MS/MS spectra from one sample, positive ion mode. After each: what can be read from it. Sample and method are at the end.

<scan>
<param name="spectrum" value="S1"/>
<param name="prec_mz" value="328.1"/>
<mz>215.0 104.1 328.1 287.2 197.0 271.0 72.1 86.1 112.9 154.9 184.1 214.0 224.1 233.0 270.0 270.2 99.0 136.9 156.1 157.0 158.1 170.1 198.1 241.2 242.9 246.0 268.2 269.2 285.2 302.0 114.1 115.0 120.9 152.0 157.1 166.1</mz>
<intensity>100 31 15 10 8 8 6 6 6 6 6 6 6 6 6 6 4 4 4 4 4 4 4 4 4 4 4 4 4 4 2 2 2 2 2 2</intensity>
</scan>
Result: Likely inorganic or metal-containing ion. A better scan would help confirm this. Confidence 0.78. It comes off at 4.2 min.

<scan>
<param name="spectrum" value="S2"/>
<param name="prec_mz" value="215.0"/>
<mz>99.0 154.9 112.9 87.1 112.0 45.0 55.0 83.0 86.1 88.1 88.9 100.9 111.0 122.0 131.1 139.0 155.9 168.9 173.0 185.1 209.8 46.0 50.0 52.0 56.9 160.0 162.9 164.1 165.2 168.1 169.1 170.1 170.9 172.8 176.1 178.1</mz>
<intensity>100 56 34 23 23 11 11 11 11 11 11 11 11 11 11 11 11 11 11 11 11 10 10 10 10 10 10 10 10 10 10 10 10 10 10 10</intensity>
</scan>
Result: Likely inorganic or metal-containing ion. A better scan would help confirm this. Confidence 0.77. It comes off at 4.3 min.

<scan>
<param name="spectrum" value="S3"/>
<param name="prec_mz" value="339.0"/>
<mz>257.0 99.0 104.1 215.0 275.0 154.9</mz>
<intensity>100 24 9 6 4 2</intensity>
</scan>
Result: Likely inorganic or metal-containing ion. Confidence 0.80. It comes off at 4.3 min.

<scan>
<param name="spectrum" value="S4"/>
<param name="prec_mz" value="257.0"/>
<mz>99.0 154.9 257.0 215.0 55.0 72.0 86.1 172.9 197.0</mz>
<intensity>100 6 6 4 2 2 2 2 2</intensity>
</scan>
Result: Likely inorganic or metal-containing ion. Confidence 0.80. It comes off at 4.3 min.

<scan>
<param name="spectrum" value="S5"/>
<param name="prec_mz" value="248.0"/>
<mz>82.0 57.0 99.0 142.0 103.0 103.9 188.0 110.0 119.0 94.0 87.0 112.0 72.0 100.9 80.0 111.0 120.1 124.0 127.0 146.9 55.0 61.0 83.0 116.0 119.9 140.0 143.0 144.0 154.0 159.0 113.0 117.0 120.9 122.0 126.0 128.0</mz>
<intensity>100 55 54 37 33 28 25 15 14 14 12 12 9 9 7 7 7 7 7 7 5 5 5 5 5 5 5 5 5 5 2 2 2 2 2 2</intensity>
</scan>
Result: Likely inorganic or metal-containing ion. A better scan would help confirm this. Confidence 0.78. It comes off at 4.3 min.

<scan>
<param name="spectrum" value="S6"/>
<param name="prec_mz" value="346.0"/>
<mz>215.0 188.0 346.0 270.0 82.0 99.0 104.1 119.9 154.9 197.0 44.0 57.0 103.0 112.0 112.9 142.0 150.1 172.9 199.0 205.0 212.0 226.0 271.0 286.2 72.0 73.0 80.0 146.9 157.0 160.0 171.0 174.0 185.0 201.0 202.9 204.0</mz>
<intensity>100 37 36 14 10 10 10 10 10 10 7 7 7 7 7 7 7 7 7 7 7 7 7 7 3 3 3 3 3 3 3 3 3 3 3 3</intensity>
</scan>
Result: Likely inorganic or metal-containing ion. A better scan would help confirm this. Confidence 0.75. It comes off at 4.4 min.

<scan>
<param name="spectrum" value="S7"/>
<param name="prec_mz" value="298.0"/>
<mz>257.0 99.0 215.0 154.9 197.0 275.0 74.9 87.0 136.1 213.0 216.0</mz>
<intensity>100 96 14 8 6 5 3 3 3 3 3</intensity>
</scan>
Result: Likely inorganic or metal-containing ion. Confidence 0.80. It comes off at 4.4 min.

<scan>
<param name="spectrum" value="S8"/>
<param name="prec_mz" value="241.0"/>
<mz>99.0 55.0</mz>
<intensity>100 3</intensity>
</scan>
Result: Likely inorganic or metal-containing ion. Confidence 0.80. It comes off at 4.4 min.

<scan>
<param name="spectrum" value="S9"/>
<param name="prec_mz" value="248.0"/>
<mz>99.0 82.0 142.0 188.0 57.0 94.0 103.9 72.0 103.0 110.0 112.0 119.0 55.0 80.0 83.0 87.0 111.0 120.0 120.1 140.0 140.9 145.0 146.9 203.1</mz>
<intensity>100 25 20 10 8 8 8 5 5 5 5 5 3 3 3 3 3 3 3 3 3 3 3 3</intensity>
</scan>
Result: Likely inorganic or metal-containing ion. Confidence 0.80. It comes off at 4.4 min.

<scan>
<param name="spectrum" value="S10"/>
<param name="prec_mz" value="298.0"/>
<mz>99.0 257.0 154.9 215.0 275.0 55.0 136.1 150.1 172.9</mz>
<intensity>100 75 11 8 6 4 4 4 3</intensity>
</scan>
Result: Likely inorganic or metal-containing ion. Confidence 0.80. It comes off at 4.4 min.

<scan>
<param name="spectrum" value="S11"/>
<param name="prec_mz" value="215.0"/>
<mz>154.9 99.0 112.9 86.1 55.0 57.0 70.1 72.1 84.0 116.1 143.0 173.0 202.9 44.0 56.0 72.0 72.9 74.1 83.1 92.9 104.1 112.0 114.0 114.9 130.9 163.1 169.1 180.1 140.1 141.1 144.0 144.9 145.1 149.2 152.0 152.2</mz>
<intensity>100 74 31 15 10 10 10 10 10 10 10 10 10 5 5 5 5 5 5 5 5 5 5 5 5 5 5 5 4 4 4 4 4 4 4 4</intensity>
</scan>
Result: Likely inorganic or metal-containing ion. A better scan would help confirm this. Confidence 0.78. It comes off at 4.4 min.

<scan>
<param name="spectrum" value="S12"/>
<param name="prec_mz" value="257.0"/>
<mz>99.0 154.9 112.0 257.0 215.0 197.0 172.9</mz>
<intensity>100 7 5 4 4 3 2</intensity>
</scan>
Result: Likely inorganic or metal-containing ion. Confidence 0.80. It comes off at 4.4 min.

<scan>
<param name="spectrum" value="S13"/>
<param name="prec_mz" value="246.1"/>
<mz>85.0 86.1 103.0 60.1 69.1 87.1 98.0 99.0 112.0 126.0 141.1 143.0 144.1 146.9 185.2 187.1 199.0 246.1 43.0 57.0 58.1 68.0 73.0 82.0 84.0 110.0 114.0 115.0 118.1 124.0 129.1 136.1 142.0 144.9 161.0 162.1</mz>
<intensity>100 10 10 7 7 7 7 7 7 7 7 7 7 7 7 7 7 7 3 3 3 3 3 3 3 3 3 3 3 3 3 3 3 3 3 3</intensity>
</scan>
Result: Ion formula probably C10H20N3O4+. The call may need more than this one scan. It comes off at 4.4 min.

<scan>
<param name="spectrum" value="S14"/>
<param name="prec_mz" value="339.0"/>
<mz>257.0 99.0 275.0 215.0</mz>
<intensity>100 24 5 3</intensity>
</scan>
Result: Likely inorganic or metal-containing ion. Confidence 0.80. It comes off at 4.5 min.

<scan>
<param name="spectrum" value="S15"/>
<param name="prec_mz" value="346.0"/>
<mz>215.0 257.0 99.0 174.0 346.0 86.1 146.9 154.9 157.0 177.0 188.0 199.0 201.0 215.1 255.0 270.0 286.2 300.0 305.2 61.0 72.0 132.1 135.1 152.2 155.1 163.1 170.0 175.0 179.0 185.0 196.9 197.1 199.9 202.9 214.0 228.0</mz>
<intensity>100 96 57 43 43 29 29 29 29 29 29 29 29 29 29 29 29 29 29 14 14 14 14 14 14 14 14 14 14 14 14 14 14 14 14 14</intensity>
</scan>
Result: Likely inorganic or metal-containing ion. A better scan would help confirm this. Confidence 0.74. It comes off at 4.5 min.

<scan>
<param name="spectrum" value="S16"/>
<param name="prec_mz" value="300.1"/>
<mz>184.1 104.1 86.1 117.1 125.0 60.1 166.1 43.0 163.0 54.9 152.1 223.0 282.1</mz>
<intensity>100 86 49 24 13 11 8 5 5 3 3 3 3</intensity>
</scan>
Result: Ion formula probably C9H23N3O6P+. It comes off at 4.9 min.

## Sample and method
Sample origin: Homo sapiens
Instrument: ABI Sciex 6600 TripleTOF
Material: breast cancer cells
Genotype: wild type
Strain: MCF-7
Run details: chromatography: Reversed phase; ACQUITY UPLC BEH Amide (100 x 2.1mm,1.7um)
Study: Untargeted metabolomic profile in control and YEATS4 knockdown MCF-7 cells
